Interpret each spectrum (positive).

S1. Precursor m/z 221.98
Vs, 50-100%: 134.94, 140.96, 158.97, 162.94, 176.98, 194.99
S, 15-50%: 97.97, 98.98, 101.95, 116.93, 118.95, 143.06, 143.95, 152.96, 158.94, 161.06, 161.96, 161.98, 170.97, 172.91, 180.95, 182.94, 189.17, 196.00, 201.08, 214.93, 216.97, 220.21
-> Likely inorganic or metal-containing ion. Estimated probability 0.65. Eluted at 4.6 min.

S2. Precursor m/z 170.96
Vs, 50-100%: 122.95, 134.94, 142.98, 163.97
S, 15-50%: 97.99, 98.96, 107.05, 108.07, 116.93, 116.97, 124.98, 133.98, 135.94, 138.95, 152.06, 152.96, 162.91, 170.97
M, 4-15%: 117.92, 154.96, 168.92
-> Likely inorganic or metal-containing ion. Estimated probability 0.65. Eluted at 4.6 min.

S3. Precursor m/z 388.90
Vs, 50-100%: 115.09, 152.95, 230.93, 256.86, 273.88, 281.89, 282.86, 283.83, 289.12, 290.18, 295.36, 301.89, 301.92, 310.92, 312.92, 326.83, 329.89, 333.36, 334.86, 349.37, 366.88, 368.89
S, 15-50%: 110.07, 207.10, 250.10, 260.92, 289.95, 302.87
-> Likely inorganic or metal-containing ion. Estimated probability 0.65. Eluted at 4.6 min.

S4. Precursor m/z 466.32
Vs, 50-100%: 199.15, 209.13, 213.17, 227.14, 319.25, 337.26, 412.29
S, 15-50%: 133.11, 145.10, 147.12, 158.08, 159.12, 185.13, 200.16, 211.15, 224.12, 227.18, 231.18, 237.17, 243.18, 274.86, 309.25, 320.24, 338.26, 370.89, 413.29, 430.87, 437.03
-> The ion is C26H44NO6+. Eluted at 4.7 min.

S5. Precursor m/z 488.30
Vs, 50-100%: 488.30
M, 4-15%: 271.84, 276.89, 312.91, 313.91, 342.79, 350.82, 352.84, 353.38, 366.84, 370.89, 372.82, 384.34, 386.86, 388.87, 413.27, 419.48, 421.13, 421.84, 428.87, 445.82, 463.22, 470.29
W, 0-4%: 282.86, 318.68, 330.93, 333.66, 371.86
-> Ion formula probably C26H43NNaO6+. This ion alone may not settle the call. Eluted at 4.7 min.

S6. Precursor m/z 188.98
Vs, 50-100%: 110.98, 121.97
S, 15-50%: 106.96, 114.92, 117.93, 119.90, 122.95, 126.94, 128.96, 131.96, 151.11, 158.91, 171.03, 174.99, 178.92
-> Likely inorganic or metal-containing ion. Estimated probability 0.65. Eluted at 4.7 min.

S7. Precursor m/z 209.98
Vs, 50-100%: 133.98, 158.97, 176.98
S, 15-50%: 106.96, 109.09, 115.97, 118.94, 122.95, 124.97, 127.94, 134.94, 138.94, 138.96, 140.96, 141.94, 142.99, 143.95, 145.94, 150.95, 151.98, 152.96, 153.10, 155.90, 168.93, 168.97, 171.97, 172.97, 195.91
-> Likely inorganic or metal-containing ion. Estimated probability 0.65. Eluted at 4.7 min.

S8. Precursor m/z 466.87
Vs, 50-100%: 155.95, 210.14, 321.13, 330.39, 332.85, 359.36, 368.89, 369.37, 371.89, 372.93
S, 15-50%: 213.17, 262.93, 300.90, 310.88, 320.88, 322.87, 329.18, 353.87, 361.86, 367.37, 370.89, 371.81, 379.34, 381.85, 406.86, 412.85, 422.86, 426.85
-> Likely inorganic or metal-containing ion. Estimated probability 0.65. Eluted at 4.7 min.

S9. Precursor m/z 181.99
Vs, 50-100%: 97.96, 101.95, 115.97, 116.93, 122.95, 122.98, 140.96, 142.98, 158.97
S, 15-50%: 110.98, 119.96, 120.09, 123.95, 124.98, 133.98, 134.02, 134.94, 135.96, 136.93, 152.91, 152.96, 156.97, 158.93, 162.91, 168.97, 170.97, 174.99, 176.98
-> Likely inorganic or metal-containing ion. Estimated probability 0.65. Eluted at 4.8 min.

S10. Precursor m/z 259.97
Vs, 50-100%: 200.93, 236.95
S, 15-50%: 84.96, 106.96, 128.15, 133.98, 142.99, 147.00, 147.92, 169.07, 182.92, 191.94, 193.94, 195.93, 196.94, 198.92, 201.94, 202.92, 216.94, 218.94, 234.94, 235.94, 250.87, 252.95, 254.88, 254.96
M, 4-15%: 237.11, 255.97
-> Likely inorganic or metal-containing ion. Estimated probability 0.65. Eluted at 4.8 min.

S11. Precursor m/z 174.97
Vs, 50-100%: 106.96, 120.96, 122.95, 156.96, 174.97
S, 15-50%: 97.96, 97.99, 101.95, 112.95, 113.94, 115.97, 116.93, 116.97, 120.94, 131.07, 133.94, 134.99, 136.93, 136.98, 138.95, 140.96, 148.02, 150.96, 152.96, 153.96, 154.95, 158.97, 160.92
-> Likely inorganic or metal-containing ion. Estimated probability 0.65. Eluted at 4.8 min.

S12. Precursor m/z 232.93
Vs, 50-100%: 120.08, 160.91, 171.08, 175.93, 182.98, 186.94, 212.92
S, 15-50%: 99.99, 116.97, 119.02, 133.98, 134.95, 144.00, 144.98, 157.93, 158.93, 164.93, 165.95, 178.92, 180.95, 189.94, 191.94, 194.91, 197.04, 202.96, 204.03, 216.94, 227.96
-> Likely inorganic or metal-containing ion. Estimated probability 0.65. Eluted at 4.8 min.

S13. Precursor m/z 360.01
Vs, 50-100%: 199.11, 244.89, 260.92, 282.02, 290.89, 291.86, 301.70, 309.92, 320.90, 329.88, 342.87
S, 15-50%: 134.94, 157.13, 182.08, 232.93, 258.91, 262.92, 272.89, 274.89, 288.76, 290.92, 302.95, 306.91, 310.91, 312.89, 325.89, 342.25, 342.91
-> Likely inorganic or metal-containing ion. Estimated probability 0.65. Eluted at 5.0 min.

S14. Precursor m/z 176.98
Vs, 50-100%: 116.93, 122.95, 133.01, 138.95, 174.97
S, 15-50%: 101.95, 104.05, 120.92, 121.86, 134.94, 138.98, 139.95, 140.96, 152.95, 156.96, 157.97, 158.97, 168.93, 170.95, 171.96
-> Likely inorganic or metal-containing ion. Estimated probability 0.65. Eluted at 5.0 min.

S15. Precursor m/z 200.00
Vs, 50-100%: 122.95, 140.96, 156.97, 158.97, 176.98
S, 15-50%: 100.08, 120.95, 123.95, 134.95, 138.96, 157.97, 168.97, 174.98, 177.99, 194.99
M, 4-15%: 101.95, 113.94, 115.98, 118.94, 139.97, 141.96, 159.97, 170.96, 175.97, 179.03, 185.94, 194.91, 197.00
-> Likely inorganic or metal-containing ion. Estimated probability 0.80. Eluted at 5.0 min.

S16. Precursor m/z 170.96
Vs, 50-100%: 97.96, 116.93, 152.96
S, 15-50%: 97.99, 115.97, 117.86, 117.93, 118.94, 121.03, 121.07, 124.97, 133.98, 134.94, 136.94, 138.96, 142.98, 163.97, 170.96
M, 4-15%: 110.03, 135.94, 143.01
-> Likely inorganic or metal-containing ion. Estimated probability 0.65. Eluted at 5.0 min.

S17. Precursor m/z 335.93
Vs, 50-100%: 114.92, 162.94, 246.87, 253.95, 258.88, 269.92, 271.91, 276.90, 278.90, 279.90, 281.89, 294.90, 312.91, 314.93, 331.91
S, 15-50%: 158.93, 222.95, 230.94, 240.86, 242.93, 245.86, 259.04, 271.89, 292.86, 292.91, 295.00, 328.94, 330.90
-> Likely inorganic or metal-containing ion. Estimated probability 0.65. Eluted at 5.0 min.

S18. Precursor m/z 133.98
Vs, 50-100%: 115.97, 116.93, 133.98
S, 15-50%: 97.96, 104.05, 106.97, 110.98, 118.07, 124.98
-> Likely inorganic or metal-containing ion. This scan alone may not settle the call. Estimated probability 0.59. Eluted at 5.0 min.

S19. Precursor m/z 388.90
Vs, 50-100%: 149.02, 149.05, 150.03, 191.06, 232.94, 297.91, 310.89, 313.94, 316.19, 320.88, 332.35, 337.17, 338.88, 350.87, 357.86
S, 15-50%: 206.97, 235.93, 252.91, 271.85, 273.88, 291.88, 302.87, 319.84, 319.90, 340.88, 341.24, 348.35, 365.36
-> Likely inorganic or metal-containing ion. Estimated probability 0.65. Eluted at 5.1 min.

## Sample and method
Source: Homo sapiens
Mass spectrometer: maXis
Study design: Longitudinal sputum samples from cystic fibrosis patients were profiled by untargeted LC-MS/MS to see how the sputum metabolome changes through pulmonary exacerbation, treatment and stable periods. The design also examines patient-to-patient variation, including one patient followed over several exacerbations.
Sample: method: Bruker maXis qTOF, positive mode, LC-MS/MS; material: sputum; clinical group: cystic fibrosis; extract: ethyl acetate then methanol
Study: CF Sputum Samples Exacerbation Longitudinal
Tags: cystic fibrosis, sputum
